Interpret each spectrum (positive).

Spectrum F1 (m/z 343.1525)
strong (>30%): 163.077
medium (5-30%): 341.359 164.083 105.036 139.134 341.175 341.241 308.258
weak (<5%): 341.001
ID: Likely Di(propylene glycol) dibenzoate, CC(COCC(C)OC(=O)c1ccccc1)OC(=O)c1ccccc1 (C20H22O5, [M+H]+). A better scan would help confirm this. Eluted at 8.5 min.
Chance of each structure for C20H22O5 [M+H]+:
- Di(propylene glycol) dibenzoate, CC(COCC(C)OC(=O)c1ccccc1)OC(=O)c1ccccc1 (0.76)
- 2-(2-benzoyloxypropoxy)propyl benzoate, CC(COC(=O)c1ccccc1)OCC(C)OC(=O)c1ccccc1 (0.04)
- 3-(3-benzoyloxypropoxy)propyl benzoate, O=C(OCCCOCCCOC(=O)c1ccccc1)c1ccccc1 (0.03)
- none of these (0.17)
Peak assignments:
- 163.077: C10H11O2+ (*CC(C)OC(=O)c1ccccc1)

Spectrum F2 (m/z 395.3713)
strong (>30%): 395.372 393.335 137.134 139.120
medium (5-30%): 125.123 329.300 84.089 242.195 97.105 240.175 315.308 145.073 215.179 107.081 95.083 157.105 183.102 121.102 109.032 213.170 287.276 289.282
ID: By mass alone: 137.134 C10H17+, 121.102 C9H13+. Eluted at 8.8 min.

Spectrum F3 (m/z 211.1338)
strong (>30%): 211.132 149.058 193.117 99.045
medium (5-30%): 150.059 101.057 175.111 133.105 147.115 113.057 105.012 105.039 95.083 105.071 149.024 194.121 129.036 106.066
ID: The ion is C12H19O3+. A better scan would help confirm this. Some main peaks are unassigned, so the spectrum may be mixed. Eluted at 8.8 min.

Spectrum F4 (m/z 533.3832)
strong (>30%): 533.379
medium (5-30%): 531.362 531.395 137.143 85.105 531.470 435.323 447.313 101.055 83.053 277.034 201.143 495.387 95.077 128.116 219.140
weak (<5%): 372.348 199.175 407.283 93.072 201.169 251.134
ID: Ion formula probably C30H54NaO6+. Another ion of the same compound would help confirm this. Eluted at 8.5 min.

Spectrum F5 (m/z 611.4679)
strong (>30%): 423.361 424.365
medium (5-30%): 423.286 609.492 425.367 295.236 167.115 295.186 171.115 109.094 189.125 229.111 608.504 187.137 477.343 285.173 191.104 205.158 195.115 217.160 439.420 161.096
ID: Likely formula C39H62O5 ([M+H]+, ion C39H63O5+). A better scan would help confirm this. Eluted at 8.8 min.
Peak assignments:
- 423.361: C30H47O+
- 423.286: C28H39O3+
- 285.173: C15H25O5+
- 217.160: C15H21O+
- 205.158: C14H21O+
- 195.115: C15H15+
- 161.096: C11H13O+

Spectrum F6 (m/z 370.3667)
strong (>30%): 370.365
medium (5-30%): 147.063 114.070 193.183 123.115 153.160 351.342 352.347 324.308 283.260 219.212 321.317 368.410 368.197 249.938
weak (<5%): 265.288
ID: Ion formula probably C23H48NO2+. A better scan would help confirm this. Eluted at 8.7 min.

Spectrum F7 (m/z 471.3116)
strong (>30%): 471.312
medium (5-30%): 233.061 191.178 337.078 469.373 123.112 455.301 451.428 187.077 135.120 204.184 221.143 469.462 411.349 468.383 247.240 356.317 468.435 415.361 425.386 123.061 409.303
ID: No annotation. Eluted at 8.7 min.

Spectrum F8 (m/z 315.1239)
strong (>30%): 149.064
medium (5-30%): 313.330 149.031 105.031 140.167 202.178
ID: The ion is C18H19O5+. A better scan would help confirm this. Some main peaks are unassigned, so the spectrum may be mixed. Eluted at 8.5 min.

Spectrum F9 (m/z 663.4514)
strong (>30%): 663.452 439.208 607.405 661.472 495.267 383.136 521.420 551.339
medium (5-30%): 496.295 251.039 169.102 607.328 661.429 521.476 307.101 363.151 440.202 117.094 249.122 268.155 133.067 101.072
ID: The ion is C42H64O4P+. A better scan would help confirm this. Eluted at 8.8 min.

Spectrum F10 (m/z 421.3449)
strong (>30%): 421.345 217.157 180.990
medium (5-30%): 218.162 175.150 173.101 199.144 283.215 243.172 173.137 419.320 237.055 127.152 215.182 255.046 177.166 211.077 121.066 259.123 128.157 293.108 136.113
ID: Ion formula probably C30H45O+. A better scan would help confirm this. Eluted at 8.7 min.

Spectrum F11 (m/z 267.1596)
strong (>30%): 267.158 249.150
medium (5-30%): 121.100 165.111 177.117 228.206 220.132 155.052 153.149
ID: The ion is C15H23O4+. A better scan would help confirm this. Eluted at 8.5 min.
Chance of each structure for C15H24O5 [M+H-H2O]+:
- Dihydroartemisinin, CC1CCC2C(C)C(O)OC3OC4(C)CCC1C32OO4 (0.20)
- CC1CCC2C(C)(CO)OC3OC4(C)CCC1C32OO4 (0.04)
- none of these (0.76)
Peak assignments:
- 267.158: C15H23O4+ precursor
- 249.150: C15H21O3+ (loss of H2O)
- 165.111: C7H17O4+
- 121.100: C9H13+

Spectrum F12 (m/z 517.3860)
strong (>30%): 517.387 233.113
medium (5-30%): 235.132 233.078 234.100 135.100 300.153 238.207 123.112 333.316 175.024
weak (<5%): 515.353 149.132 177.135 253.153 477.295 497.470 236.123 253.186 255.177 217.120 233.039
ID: Likely formula C30H54O5 ([M+Na]+, ion C30H54NaO5+). A better scan would help confirm this. Eluted at 8.8 min.
Peak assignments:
- 517.387: C30H54NaO5+ precursor
- 233.113: C12H18NaO3+
- 233.078: C11H14NaO4+
- 217.120: C12H18NaO2+
- 149.132: C11H17+
- 135.100: C6H15O3+

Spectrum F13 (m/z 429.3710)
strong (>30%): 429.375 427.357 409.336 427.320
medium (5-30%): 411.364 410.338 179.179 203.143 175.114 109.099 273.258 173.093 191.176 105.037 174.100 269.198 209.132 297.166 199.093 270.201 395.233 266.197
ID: Ion formula probably C29H49O2+. Eluted at 8.7 min.

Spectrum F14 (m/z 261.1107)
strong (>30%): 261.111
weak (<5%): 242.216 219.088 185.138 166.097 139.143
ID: Ion formula probably C13H18NaO4+. Another ion of the same compound would help confirm this. Eluted at 8.6 min.

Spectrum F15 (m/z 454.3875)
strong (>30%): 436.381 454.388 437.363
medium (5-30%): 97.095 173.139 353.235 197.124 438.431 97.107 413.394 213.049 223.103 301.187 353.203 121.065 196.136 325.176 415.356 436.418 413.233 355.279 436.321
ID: Ion formula probably C27H52NO4+. Some main peaks are unassigned, so the spectrum may be mixed. Eluted at 8.6 min.

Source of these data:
Organism or sample type: Homo sapiens
Mass spectrometer: maXis
Material: skin swab
Extract: 80% methanol
Method: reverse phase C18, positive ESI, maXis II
Treatment: decomposition of donor body outdoors
Clinical group: deceased
Data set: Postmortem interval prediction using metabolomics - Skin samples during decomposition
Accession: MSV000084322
